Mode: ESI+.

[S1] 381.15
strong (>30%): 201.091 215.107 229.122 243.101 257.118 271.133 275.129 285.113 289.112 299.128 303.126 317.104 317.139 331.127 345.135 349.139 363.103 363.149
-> Probably not a sample metabolite as such: calcium adduct ion, CaC14H31NO6S+. (p = 0.53). RT 4.4 min.

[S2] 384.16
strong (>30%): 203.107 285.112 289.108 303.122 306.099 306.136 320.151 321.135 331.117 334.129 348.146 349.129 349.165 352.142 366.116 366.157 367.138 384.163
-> Probably not a sample metabolite as such: calcium adduct ion, CaC13H32N2O6S+. (p = 0.61). RT 4.4 min.

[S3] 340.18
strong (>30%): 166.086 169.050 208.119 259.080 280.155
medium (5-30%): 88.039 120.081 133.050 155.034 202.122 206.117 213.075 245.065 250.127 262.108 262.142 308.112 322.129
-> Probably not a sample metabolite as such: calcium adduct ion, CaC16H30NO4+. (p = 0.54). RT 4.4 min.

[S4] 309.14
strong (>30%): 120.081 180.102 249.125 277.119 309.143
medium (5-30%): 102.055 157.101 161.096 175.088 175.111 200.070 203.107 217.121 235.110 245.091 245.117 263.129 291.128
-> Small ions: 157.101 C12H13+, 102.055 C4H8NO2+. Formula: undetermined. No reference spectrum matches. RT 4.4 min.

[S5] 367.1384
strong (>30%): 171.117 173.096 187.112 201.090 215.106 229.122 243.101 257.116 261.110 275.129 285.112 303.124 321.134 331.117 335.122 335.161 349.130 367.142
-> Small ions: 171.117 C13H15+. Formula: undetermined. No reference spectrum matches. RT 4.4 min.

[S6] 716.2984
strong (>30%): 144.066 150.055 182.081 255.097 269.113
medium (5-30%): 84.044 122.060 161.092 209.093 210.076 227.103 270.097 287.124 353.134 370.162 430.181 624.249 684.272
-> Small ions: 161.092 C6H13N2O3+, 144.066 C6H10NO3+, 122.060 C7H8NO+, 84.044 C4H6NO+. Often a marker: 84.044 (glutamate or glutamine fragment); isomers are possible. Formula: undetermined. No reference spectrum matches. RT 4.4 min.

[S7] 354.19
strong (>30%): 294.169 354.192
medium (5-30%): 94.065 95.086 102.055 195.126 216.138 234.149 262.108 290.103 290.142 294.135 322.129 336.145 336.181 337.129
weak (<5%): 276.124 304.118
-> Small ions: 102.055 C4H8NO2+, 95.086 C7H11+, 94.065 C6H8N+. Formula: undetermined. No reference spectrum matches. RT 4.5 min.

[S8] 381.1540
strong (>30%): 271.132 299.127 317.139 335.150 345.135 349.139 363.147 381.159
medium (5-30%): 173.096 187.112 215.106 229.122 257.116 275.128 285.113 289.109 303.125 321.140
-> Formula: undetermined. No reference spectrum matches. RT 4.5 min.

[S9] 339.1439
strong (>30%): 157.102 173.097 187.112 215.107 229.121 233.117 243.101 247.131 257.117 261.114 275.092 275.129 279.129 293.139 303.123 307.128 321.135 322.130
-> Small ions: 157.102 C12H13+. Formula: undetermined. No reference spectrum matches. RT 4.5 min.

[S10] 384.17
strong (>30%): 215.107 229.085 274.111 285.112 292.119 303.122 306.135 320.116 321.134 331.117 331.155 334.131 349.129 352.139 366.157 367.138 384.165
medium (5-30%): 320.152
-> Reads as metal adduct ion. (p = 0.62). RT 4.5 min.

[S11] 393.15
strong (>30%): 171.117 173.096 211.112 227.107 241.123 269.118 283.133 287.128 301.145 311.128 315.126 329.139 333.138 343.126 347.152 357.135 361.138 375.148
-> Probably not a sample metabolite as such: calcium adduct ion, CaC15H31NO6S+. (p = 0.68). RT 4.6 min.

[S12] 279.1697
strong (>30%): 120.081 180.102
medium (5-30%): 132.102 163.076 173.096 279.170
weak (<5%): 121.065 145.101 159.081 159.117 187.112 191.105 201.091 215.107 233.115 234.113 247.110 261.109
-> Small ions: 132.102 C6H14NO2+, 120.081 C8H10N+. Often a marker: 120.081 (phenylalanine immonium); isomers are possible. Formula: undetermined. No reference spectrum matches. RT 4.6 min.

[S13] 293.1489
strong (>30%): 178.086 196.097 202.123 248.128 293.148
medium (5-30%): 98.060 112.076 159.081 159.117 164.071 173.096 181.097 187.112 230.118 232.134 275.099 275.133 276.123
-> Small ions: 159.117 C12H15+, 112.076 C6H10NO+, 98.060 C5H8NO+. Formula: undetermined. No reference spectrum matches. RT 4.6 min.

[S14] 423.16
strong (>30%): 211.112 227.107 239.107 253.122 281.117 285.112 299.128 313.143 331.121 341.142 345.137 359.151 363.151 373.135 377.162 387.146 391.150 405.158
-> Probably not a sample metabolite as such: calcium adduct ion, CaC16H33NO7S+. A better scan would help confirm this. (p = 0.80). RT 4.7 min.

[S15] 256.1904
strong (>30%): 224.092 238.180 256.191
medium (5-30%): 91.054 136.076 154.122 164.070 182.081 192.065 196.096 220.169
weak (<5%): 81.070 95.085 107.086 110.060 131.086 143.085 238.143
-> Small ions: 154.122 C9H16NO+, 110.060 C6H8NO+, 107.086 C8H11+, 95.085 C7H11+, 81.070 C6H9+. Formula: undetermined. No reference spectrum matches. RT 4.7 min.

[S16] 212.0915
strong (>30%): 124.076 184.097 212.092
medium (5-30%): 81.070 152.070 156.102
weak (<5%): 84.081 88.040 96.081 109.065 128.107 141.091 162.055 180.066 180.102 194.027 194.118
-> Small ions: 156.102 C8H14NO2+, 152.070 C8H10NO2+, 124.076 C7H10NO+, 81.070 C6H9+. Formula: undetermined. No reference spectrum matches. RT 4.7 min.

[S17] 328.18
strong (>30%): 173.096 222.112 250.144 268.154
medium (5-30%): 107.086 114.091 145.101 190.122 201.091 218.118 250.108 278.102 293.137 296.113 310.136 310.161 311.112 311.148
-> Probably not a sample metabolite as such: calcium adduct ion, CaC15H30NO4+. (p = 0.51). RT 4.7 min.

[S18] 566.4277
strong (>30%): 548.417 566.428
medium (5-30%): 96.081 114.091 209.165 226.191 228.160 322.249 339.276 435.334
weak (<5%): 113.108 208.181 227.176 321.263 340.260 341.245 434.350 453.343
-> Small ions: 114.091 C6H12NO+, 113.108 C6H13N2+, 96.081 C6H10N+. Formula: undetermined. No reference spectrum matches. RT 4.7 min.

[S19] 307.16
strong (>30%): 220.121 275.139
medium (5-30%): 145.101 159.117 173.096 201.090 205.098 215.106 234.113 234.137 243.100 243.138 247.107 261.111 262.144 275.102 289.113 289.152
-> Probably not a sample metabolite as such: calcium adduct ion, CaC11H29N3O2S+. (p = 0.53). RT 4.7 min.

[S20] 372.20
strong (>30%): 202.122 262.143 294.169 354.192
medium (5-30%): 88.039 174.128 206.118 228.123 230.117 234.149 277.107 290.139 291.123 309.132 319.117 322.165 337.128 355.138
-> Small ions: 174.128 C12H16N+, 88.039 C3H6NO2+. Formula: undetermined. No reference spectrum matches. RT 4.8 min.

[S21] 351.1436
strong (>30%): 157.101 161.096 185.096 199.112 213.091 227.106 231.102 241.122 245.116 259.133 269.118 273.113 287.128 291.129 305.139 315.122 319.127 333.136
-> Small ions: 157.101 C12H13+. Formula: undetermined. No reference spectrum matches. RT 4.8 min.

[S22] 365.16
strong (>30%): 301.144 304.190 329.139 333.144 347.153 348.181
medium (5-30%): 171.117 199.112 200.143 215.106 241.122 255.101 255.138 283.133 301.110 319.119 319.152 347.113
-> Small ions: 171.117 C13H15+. Formula: undetermined. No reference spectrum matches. RT 4.8 min.

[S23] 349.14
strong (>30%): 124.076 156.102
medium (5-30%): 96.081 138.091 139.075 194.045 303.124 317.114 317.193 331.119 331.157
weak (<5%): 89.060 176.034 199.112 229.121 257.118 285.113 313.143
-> Small ions: 156.102 C8H14NO2+, 138.091 C8H12NO+, 124.076 C7H10NO+, 96.081 C6H10N+. Formula: undetermined. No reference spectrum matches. RT 4.8 min.

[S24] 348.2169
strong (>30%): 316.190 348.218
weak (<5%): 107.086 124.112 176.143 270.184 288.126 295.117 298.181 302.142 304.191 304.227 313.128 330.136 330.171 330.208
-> Small ions: 124.112 C8H14N+. Formula: undetermined. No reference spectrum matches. RT 4.8 min.

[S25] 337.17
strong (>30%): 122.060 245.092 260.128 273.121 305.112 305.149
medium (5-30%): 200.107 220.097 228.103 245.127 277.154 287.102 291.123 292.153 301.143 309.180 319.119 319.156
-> Small ions: 122.060 C7H8NO+. Formula: undetermined. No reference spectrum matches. RT 4.9 min.

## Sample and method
Source given for the study: environmental samples
Instrument: Q Exactive
Study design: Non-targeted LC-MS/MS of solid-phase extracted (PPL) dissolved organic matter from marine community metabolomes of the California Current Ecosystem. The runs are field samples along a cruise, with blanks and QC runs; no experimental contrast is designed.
Material: seawater dissolved organic matter
Latitude and longitude as deposited: 34.85 N, 121.57 W
Extract: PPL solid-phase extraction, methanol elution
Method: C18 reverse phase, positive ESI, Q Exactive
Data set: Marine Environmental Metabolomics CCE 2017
